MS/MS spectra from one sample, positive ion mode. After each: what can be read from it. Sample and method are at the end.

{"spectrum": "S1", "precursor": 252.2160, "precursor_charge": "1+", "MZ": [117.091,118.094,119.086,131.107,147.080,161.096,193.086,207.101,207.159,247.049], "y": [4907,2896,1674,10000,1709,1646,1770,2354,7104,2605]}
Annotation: No confident formula. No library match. RT 4.4 min.

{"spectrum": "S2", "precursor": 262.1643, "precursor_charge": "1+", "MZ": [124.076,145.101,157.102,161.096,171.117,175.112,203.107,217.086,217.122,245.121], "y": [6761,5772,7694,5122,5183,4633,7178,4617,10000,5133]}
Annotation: Fragments with one fitting formula: 157.102 C12H13+. No confident formula. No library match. RT 4.6 min.

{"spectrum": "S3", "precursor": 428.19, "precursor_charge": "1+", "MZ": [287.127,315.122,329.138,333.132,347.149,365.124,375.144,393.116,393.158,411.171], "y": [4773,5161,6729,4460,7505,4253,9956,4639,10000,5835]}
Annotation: No confident formula. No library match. RT 4.8 min.

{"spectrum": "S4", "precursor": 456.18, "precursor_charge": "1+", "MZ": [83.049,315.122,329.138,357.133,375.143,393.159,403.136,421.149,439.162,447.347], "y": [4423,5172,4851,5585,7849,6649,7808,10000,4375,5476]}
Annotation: No confident formula. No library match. RT 4.6 min.

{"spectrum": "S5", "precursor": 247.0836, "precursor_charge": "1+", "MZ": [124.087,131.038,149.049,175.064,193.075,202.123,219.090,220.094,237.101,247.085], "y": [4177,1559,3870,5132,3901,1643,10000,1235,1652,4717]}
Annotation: Reads as calcium adduct ion (CaC9H19O5+). RT 4.8 min.

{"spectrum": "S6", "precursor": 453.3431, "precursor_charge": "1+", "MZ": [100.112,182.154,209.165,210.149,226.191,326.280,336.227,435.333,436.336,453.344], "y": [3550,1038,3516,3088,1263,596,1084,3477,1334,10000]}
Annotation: Fragments with one fitting formula: 100.112 C6H14N+. No confident formula. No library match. RT 4.7 min.

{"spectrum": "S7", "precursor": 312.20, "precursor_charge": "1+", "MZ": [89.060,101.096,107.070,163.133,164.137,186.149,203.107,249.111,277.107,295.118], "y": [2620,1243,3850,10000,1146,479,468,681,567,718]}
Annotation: Fragments with one fitting formula: 163.133 C8H19O3+, 107.070 C4H11O3+, 89.060 C4H9O2+. Commonly read as 89.060 (polyethylene glycol unit), though other structures fit. No confident formula. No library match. RT 4.7 min.

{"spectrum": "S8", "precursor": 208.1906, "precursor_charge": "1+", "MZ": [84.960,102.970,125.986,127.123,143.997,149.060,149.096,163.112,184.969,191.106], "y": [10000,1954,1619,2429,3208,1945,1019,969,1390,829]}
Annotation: Likely inorganic or metal-containing ion. A better scan would help confirm this. RT 4.8 min.

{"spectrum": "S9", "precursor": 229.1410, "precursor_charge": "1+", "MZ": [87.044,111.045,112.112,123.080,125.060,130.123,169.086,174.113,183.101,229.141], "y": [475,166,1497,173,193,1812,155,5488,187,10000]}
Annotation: Fragments with one fitting formula: 112.112 C7H14N+. No confident formula. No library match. RT 4.7 min.

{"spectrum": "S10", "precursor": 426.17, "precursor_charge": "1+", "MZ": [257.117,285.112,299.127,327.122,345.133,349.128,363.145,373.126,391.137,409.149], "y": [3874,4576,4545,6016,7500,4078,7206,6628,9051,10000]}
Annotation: No confident formula. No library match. RT 4.6 min.

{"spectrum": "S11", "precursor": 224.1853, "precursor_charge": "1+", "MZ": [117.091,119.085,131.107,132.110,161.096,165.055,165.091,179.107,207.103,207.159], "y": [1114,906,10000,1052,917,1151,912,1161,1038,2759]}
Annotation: No confident formula. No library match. RT 4.5 min.

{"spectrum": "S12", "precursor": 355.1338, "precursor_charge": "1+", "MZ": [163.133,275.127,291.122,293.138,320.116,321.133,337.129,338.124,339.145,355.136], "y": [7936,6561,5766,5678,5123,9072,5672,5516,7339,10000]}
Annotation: Reads as calcium adduct ion (CaC15H25NO6+). RT 4.5 min.

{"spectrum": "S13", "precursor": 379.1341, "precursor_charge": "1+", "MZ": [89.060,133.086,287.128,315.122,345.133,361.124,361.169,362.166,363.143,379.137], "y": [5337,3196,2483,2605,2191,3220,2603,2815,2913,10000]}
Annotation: Fragments with one fitting formula: 89.060 C4H9O2+. Commonly read as 89.060 (polyethylene glycol unit), though other structures fit. No confident formula. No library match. RT 4.8 min.

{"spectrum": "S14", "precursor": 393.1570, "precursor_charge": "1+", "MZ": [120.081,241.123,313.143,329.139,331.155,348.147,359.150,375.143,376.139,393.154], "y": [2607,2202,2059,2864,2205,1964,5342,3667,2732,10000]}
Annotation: Likely metal adduct ion. RT 4.7 min.

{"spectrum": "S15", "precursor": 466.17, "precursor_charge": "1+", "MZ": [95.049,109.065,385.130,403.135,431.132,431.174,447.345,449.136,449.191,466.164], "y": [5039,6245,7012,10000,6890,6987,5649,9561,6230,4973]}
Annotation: No confident formula. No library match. RT 4.5 min.

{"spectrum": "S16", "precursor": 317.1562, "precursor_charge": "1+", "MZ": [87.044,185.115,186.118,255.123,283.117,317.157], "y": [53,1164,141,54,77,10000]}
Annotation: No confident formula. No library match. RT 4.7 min.

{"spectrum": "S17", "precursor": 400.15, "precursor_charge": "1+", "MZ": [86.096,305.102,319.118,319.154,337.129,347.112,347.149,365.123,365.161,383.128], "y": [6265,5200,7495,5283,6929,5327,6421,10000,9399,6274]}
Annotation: Likely metal adduct ion. RT 4.6 min.

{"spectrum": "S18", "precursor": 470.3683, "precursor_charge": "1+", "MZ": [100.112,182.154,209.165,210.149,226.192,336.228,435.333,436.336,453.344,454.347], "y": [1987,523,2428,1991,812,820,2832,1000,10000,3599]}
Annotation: Fragments with one fitting formula: 100.112 C6H14N+. No confident formula. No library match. RT 4.5 min.

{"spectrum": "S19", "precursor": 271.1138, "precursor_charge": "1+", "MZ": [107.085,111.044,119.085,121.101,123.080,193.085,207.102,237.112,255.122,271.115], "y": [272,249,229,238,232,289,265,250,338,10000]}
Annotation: Fragments with one fitting formula: 121.101 C9H13+, 107.085 C8H11+. No confident formula. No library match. RT 4.8 min.

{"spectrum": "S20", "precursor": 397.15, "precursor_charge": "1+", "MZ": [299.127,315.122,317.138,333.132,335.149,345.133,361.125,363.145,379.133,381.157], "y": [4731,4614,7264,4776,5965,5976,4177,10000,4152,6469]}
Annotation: Likely metal adduct ion. RT 4.7 min.

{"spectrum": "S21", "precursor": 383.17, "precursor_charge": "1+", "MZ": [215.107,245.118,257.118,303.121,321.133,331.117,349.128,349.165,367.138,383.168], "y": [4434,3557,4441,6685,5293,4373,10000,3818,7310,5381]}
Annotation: No confident formula. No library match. RT 4.7 min.

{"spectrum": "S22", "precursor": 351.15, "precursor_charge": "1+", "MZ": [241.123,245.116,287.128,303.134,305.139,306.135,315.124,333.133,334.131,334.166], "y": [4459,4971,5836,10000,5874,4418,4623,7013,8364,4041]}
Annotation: No confident formula. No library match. RT 4.6 min.

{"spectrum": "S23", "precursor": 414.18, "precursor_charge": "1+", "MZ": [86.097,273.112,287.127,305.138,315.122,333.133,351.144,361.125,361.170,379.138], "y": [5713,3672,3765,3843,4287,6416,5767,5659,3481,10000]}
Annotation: Likely metal adduct ion. A better scan would help confirm this. RT 4.7 min.

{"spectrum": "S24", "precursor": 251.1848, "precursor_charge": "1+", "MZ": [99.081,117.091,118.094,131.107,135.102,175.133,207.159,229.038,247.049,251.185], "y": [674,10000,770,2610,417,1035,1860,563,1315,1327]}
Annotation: No confident formula. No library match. RT 4.6 min.

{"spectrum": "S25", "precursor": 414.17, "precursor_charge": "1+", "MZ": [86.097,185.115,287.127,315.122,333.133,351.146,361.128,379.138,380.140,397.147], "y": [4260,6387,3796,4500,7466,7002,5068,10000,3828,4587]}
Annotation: Likely metal adduct ion. RT 4.8 min.

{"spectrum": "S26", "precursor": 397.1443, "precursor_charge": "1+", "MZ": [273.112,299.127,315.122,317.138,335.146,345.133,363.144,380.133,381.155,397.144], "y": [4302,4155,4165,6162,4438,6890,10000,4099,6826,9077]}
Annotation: Likely metal adduct ion. RT 4.5 min.

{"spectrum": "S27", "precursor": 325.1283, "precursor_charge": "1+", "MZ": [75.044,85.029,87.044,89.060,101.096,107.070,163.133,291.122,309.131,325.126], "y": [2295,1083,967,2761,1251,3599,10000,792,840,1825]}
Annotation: Fragments with one fitting formula: 163.133 C8H19O3+, 107.070 C4H11O3+, 89.060 C4H9O2+, 87.044 C4H7O2+, 85.029 C4H5O2+, 75.044 C3H7O2+. Commonly read as 89.060 (polyethylene glycol unit), though other structures fit. No confident formula. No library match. RT 4.9 min.

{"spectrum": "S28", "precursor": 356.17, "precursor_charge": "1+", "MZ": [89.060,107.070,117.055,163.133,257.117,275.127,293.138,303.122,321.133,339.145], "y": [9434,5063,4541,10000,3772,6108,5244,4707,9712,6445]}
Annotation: Fragments with one fitting formula: 163.133 C8H19O3+, 117.055 C5H9O3+, 107.070 C4H11O3+, 89.060 C4H9O2+. Commonly read as 89.060 (polyethylene glycol unit), though other structures fit. No confident formula. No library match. RT 4.6 min.

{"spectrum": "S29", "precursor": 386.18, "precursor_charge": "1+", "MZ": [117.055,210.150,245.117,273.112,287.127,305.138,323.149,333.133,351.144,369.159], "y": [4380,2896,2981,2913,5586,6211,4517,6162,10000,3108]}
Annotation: Fragments with one fitting formula: 117.055 C5H9O3+. No confident formula. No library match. RT 4.9 min.

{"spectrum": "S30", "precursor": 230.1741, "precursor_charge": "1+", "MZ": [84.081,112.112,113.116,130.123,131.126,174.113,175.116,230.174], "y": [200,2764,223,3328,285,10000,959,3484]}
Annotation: Fragments with one fitting formula: 112.112 C7H14N+. No confident formula. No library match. RT 4.7 min.

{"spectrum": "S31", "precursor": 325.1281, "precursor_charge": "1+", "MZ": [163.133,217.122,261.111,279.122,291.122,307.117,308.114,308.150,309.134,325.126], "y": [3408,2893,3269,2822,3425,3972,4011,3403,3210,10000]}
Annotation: Reads as calcium adduct ion (CaC13H23N3O4+). RT 4.5 min.

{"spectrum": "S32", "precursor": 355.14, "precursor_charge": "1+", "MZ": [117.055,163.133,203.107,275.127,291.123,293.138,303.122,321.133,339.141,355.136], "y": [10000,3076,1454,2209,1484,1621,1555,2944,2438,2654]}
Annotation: Fragments with one fitting formula: 163.133 C8H19O3+, 117.055 C5H9O3+. No confident formula. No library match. RT 4.8 min.

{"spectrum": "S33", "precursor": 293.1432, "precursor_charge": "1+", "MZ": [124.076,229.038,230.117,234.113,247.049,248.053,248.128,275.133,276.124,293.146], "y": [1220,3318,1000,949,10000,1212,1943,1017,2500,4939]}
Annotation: No confident formula. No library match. RT 4.6 min.

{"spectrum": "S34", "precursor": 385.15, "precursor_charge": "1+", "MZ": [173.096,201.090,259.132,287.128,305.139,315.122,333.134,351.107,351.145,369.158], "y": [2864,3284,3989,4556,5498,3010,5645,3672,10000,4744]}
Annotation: Likely metal adduct ion. RT 4.6 min.

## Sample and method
Source given for the study: environmental samples
MS platform: Q Exactive
Preparation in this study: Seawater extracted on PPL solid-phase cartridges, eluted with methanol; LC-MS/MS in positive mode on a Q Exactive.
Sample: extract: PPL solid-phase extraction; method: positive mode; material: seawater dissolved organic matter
Data set: Marine DOM Hawaii K-Bay Survey
